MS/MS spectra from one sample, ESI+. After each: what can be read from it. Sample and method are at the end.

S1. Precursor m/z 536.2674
126.0553 : 47, 140.0680 : 59 (C5H11NNaO2+), 147.9527 : 59, 148.0026 : 999, 157.0997 : 46 (C12H13+), 211.1477 : 50, 337.2488 : 46, 359.2384 : 57,
393.2480 : 46, 411.2483 : 159, 484.2579 : 85, 500.2546 : 112, 502.2707 : 52 (C26H41NNaO7+ (H2S lost)), 518.2654 : 70
Call: Ion formula probably C26H43NNaO7S+. A better scan would help confirm this. Confidence 0.76. Eluted at 4.1 min.

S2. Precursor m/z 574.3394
126.0179 : 457 (C5H4NO3+), 145.0955 : 211, 159.1164 : 217 (C12H15+), 173.1328 : 236, 248.0944 : 420 (C10H18NO4S+), 253.1935 : 999 (C19H25+), 271.1947 : 260, 281.2220 : 172 (C21H29+),
283.2416 : 353, 395.2914 : 917 (C27H39O2+ (C2H13NO6S lost)), 396.2916 : 342, 502.2990 : 518, 503.2945 : 336, 538.3247 : 292
Call: Likely CC(CCC(O)C(C)C(=O)NCCS(=O)(=O)O)C1CCC2C3C(O)CC4CC(O)CCC4(C)C3CC(O)C12C or a close isomer (C29H51NO8S, [M+H]+). Confidence 0.78. Eluted at 4.3 min.

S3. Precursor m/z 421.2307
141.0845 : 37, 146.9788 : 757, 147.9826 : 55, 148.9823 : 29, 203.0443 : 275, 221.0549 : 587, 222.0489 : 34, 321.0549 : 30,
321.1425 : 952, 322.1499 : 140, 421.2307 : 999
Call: Likely formula C18H39O7P ([M+Na]+, ion C18H39NaO7P+). Eluted at 4.4 min.

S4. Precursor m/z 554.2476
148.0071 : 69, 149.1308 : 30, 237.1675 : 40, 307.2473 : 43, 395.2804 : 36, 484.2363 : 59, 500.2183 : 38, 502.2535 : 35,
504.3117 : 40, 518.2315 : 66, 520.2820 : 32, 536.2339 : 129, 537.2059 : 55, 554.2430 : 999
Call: Precursor loses H2O to 536.2339. By mass alone: 149.1308 C11H17+. Eluted at 4.4 min.

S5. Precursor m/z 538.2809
148.0030 : 999 (C2H7NNaO3S+), 227.1815 : 118 (C14H27S+), 395.2546 : 173, 396.2619 : 134, 413.2711 : 374, 414.2683 : 121 (C24H39NaO4+•), 484.2464 : 301, 485.2534 : 136,
486.2537 : 99, 502.2679 : 187, 503.2756 : 119, 504.2878 : 127 (C26H43NNaO7+ (H2S lost)), 504.3100 : 142, 520.2657 : 155 (C26H43NNaO6S+ (H2O lost))
Call: Likely Taurocholic acid, CC(CCC(=O)NCCS(=O)(=O)O)C1CCC2C3C(O)CC4CC(O)CCC4(C)C3CC(O)C12C or a close isomer (C26H45NO7S, [M+Na]+). Class: Steroids and steroid derivatives. Confidence 0.74. Eluted at 4.5 min.
Chance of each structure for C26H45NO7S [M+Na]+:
- CC(CCC(=O)NCCS(=O)(=O)O)C1CCC2C3CC(O)C4CC(O)CCC4(C)C3CC(O)C12C (0.06)
- CC(CCC(=O)NCCS(=O)(=O)O)C1CCC2C3(O)CCC4CC(O)CCC4(C)C3CC(O)C12C (0.06)
- Taurocholic acid, CC(CCC(=O)NCCS(=O)(=O)O)C1CCC2C3C(O)CC4CC(O)CCC4(C)C3CC(O)C12C (0.05)
- CC(CCC(=O)NCCS(=O)(=O)O)C1CCC2C3C(O)CC4CC(O)CCC4(C)C3C(O)CC12C (0.04)
- other (0.79)

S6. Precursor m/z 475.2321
143.0840 : 96 (C11H11+), 145.0974 : 140, 157.1000 : 125 (C12H13+), 159.1227 : 76, 171.1157 : 999 (C13H15+), 172.1145 : 130, 183.1168 : 119, 184.1119 : 65,
189.1286 : 91, 196.1279 : 62, 253.1916 : 128 (C19H25+), 255.1120 : 83, 299.1891 : 96, 355.1023 : 68
Call: Ion formula probably C26H35O8+. Confidence 0.55. Eluted at 4.5 min.

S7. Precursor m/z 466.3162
158.0789 : 210 (C7H12NO3+ from *C(C)CCC(=O)NCC(=O)O), 159.1150 : 194 (C12H15+), 199.1481 : 255, 209.1321 : 380 (C16H17+), 210.1373 : 168, 211.1453 : 192 (C16H19+), 213.1623 : 423 (C16H21+), 227.1420 : 433 (C16H19O+),
227.1740 : 240, 319.2401 : 554 (C24H31+ (C2H13NO6 lost)), 337.2512 : 880 (C24H33O+ (C2H11NO5 lost)), 338.2588 : 236 (C24H34O+•), 412.2861 : 999, 413.2872 : 247
Call: [M+H]+ of C26H43NO6, probably glycocholic acid, CC(CCC(=O)NCC(=O)O)C1CCC2C3C(O)CC4CC(O)CCC4(C)C3CC(O)C12C. Class: Steroids and steroid derivatives. Confidence 0.74. Eluted at 4.6 min.
Chance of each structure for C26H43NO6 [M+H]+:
- glycocholic acid, CC(CCC(=O)NCC(=O)O)C1CCC2C3C(O)CC4CC(O)CCC4(C)C3CC(O)C12C (0.74)
- other (0.26)

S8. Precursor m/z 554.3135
126.0199 : 302 (C2H8NO3S+), 145.0996 : 285 (C11H13+), 173.0953 : 287 (C12H13O+), 209.1316 : 378 (C16H17+), 241.1932 : 382 (C18H25+), 249.1608 : 413 (C19H21+), 250.1089 : 286 (C10H20NO4S+), 267.1736 : 981,
365.2828 : 370, 375.2686 : 450, 393.2764 : 999, 394.2822 : 397, 500.2814 : 378 (C29H42NO4S+ (3 H2O lost)), 518.2929 : 709 (C29H44NO5S+ (2 H2O lost))
Call: Likely formula C29H47NO7S ([M+H]+, ion C29H48NO7S+). Class: Steroids and steroid derivatives. Confidence 0.77. Eluted at 4.6 min.
Chance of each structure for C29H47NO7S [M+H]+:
- CC(CCCC(C)C1CCC2C3C(O)CC4=CC(=O)CCC4(C)C3CC(O)C12C)C(=O)NCCS(=O)(=O)O (in silico) (0.17)
- other (0.83)

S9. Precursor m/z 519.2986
145.0990 : 274 (C11H13+), 147.1123 : 203, 159.1155 : 308 (C12H15+), 173.1337 : 190 (C10H21S+), 201.1624 : 190 (C15H21+), 213.1644 : 289 (C13H25S+), 227.1809 : 226 (C14H27S+), 241.1922 : 248 (C18H25+),
253.1939 : 272 (C19H25+), 349.2876 : 215 (C23H41S+ (C3H6O8 lost)), 367.3006 : 542 (C23H43OS+ (C3H4O7 lost)), 385.3103 : 999 (C23H45O2S+ (C3H2O6 lost)), 386.3113 : 275, 395.2991 : 310 (C20H43O7+ (C6H4OS lost))
Call: Likely CC(CCC(CCO)OS(=O)(=O)O)C1CCC2C3C(O)CC4CC(O)CCC4(C)C3CC(O)C12C or a close isomer (C26H46O8S, [M+H]+). Class: Steroids and steroid derivatives. Confidence 0.88. Eluted at 4.7 min.

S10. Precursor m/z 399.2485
98.9810 : 569, 101.0867 : 73, 101.0993 : 68, 124.9964 : 186, 133.9697 : 95, 143.0092 : 389 (C2H8O5P+), 167.0208 : 64, 189.1572 : 59,
199.0713 : 999 (C6H16O5P+), 200.0721 : 169, 243.0967 : 71 (C8H20O6P+ (C10H20O lost)), 299.1575 : 158 (C12H28O6P+ (C6H12O lost)), 322.0572 : 60, 373.1884 : 60
Call: Tentatively Tri(butoxyethyl)phosphate, CCCCOCCOP(=O)(OCCOCCCC)OCCOCCCC (C18H39O7P, [M+H]+). A better scan would help confirm this. Confidence 0.52. Eluted at 4.8 min.
Chance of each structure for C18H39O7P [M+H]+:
- Tri(butoxyethyl)phosphate, CCCCOCCOP(=O)(OCCOCCCC)OCCOCCCC (0.58)
- tris[1-(2-methylpropoxy)ethyl] phosphate, CC(C)COC(C)OP(=O)(OC(C)OCC(C)C)OC(C)OCC(C)C (0.11)
- other (0.31)

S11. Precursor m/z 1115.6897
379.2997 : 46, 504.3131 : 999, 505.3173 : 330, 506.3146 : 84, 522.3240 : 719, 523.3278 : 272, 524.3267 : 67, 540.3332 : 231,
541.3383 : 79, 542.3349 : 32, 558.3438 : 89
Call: The ion is C58H103N2O14S2+. Eluted at 4.9 min.

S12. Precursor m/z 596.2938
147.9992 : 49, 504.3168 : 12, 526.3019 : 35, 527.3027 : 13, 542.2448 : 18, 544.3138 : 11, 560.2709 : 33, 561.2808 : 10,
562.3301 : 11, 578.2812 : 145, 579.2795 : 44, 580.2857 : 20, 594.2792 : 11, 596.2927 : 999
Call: Precursor loses H2O to 578.2812, 2 H2O to 560.2709. Eluted at 5.0 min.

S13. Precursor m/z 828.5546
146.9818 : 347, 184.0724 : 999, 264.2689 : 62, 421.2332 : 54, 623.5052 : 119, 625.5244 : 70, 645.4846 : 273, 646.4734 : 107,
647.4710 : 88, 647.5070 : 115, 769.4822 : 125, 770.4706 : 59 (C42H70NNaO8P+ (C4H10 lost)), 771.4434 : 71, 771.5021 : 89
Call: Ion formula probably C46H80NNaO8P+. A better scan would help confirm this. Confidence 0.76. Eluted at 6.4 min.

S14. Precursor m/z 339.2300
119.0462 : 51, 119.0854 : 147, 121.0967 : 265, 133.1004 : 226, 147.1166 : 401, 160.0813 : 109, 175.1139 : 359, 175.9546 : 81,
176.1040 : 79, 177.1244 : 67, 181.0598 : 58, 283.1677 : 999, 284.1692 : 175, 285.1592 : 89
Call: Ion formula probably C21H32NaO2+. This ion alone may not settle the call. Eluted at 7.0 min.

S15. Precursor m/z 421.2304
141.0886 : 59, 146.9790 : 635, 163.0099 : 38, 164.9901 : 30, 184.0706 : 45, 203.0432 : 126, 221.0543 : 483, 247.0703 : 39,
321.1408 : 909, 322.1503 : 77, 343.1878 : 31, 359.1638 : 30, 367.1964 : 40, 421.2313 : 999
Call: Likely formula C18H39O7P ([M+Na]+, ion C18H39NaO7P+). Eluted at 7.0 min.

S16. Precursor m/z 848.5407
146.9798 : 999, 184.0692 : 287, 502.3221 : 84, 575.5002 : 199, 576.5084 : 90, 597.4849 : 618 (C39H65O4+), 598.4817 : 318, 599.4951 : 66,
721.4667 : 567, 722.4829 : 181, 723.4962 : 94, 780.5488 : 993, 781.5435 : 453, 782.5496 : 105
Call: Ion formula probably C45H80NNaO10P+. This ion alone may not settle the call. Confidence 0.64. Eluted at 7.6 min.

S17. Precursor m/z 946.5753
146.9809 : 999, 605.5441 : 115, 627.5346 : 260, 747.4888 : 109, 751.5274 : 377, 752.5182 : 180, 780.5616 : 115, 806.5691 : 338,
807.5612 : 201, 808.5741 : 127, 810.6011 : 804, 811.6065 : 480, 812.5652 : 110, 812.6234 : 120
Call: Ion formula probably C50H86NNaO12P+. Eluted at 8.6 min.

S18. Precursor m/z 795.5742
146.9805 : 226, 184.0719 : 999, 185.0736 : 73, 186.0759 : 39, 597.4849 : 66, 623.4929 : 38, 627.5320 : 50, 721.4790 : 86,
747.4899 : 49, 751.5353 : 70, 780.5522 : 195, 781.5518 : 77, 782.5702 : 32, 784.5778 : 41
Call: Ion formula probably C45H81NO8P+. Eluted at 8.6 min.

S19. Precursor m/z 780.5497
146.9795 : 252, 184.0715 : 999, 575.5016 : 82, 576.5055 : 32, 597.4816 : 170, 598.4854 : 63, 721.4759 : 103 (C39H71NaO8P+ (C3H9N lost)), 722.4813 : 46,
780.5508 : 114 (C42H80NNaO8P+ (precursor))
Call: Ion formula probably C42H80NNaO8P+. Class: Glycerophospholipids. Confidence 0.62. Eluted at 8.7 min.

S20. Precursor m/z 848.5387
146.9793 : 921, 184.0704 : 361 (C10H11NNaO+), 575.4995 : 175, 597.4781 : 484, 598.4899 : 293, 599.4896 : 122, 721.4750 : 536, 722.4708 : 365,
723.4778 : 92, 723.5142 : 86, 780.4534 : 128, 780.5481 : 999, 781.5547 : 515 (C44H80NO8P+•), 782.5496 : 270
Call: Ion formula probably C45H80NNaO10P+. This ion alone may not settle the call. Confidence 0.62. Eluted at 8.7 min.

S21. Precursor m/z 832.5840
146.9806 : 366, 184.0716 : 999 (C5H15NO4P+), 185.0763 : 42, 625.5143 : 53, 628.5413 : 48, 647.4933 : 153, 648.5048 : 78, 649.5095 : 163,
650.5052 : 73, 651.5300 : 60, 771.4880 : 69, 773.5170 : 83, 830.5596 : 63, 832.5862 : 82 (C48H83NO8P+ (precursor))
Call: Likely formula C48H82NO8P ([M+H]+, ion C48H83NO8P+). Class: Glycerophospholipids. A better scan would help confirm this. Confidence 0.87. Eluted at 8.7 min.

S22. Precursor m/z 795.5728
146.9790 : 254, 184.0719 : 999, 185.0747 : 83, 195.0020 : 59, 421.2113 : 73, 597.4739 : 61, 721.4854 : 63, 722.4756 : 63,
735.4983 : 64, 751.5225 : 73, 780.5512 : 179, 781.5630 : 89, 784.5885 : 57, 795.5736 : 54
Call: Ion formula probably C45H81NO8P+. Eluted at 8.9 min.

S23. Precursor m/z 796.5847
146.9802 : 219, 184.0717 : 999 (C5H15NO4P+), 195.0012 : 72, 226.9503 : 65, 611.5038 : 81, 627.5325 : 62, 721.4737 : 71, 751.5386 : 80,
780.5549 : 141 (C45H81O8P+•), 781.5607 : 113 (C44H80NO8P+•), 782.5730 : 71, 788.6099 : 67, 794.5699 : 198, 796.5886 : 162
Call: Ion formula probably C45H83NO8P+. Eluted at 8.9 min.

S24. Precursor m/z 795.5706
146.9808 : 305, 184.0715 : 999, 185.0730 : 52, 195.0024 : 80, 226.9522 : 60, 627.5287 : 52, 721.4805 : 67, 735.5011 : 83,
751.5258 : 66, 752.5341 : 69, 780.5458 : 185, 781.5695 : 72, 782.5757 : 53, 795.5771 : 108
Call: Ion formula probably C45H81NO8P+. Eluted at 9.0 min.

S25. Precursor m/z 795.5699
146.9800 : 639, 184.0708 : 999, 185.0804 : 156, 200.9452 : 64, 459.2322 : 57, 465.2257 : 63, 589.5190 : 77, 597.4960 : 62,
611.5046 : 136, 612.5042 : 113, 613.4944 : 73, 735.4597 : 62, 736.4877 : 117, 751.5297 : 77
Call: Ion formula probably C45H81NO8P+. Eluted at 9.1 min.

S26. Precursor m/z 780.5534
146.9802 : 374, 184.0719 : 999, 421.2295 : 35, 575.5034 : 90, 597.4853 : 210 (C39H65O4+ (C3H15NNaO4P lost)), 598.4860 : 90, 599.4957 : 37, 721.4813 : 156,
722.4913 : 67, 780.5464 : 141 (C42H80NNaO8P+ (precursor))
Call: Ion formula probably C42H80NNaO8P+. Class: Glycerophospholipids. Confidence 0.62. Eluted at 9.2 min.

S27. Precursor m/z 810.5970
146.9800 : 999, 164.9891 : 66, 184.0706 : 680 (C5H15NO4P+), 226.9498 : 69, 421.2295 : 67 (C20H38O7P+), 467.2571 : 62, 605.5489 : 277, 606.5482 : 126,
627.5258 : 345, 628.5276 : 184 (C40H70NO4+ (C6H15O4P lost)), 751.5226 : 313 (C43H76O8P+ (C3H9N lost)), 752.5268 : 120, 753.5303 : 68, 810.5908 : 315 (C46H85NO8P+ (precursor))
Call: Ion formula probably C46H85NO8P+. Class: Glycerophospholipids. A better scan would help confirm this. Confidence 0.86. Eluted at 9.4 min.

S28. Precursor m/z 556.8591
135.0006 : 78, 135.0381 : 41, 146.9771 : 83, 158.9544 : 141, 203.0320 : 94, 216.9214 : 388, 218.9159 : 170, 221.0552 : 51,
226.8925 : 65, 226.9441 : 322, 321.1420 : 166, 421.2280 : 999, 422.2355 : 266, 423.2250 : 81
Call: Likely inorganic or metal-containing ion. A better scan would help confirm this. Confidence 0.75. Eluted at 9.5 min.

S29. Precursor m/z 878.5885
146.9807 : 999, 200.9396 : 118, 216.9214 : 142, 226.9512 : 289, 270.9743 : 178, 421.2233 : 215, 605.5576 : 244, 627.5355 : 336 (C36H77NaO4P+),
628.5349 : 186, 751.5144 : 305, 752.5130 : 203, 810.5112 : 206, 810.5850 : 805, 811.5968 : 480 (C46H86NO8P+•)
Call: Ion formula probably C47H86NNaO10P+. This ion alone may not settle the call. Confidence 0.56. Eluted at 9.6 min.

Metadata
Source given for the study: animalia
Acquired on: maXis
Preparation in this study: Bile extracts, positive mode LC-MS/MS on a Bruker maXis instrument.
Method: positive mode LC-MS/MS, maXis
Material: bile
Title: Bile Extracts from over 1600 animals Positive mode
Keywords: Bile Acids, Animals, Bile Salts
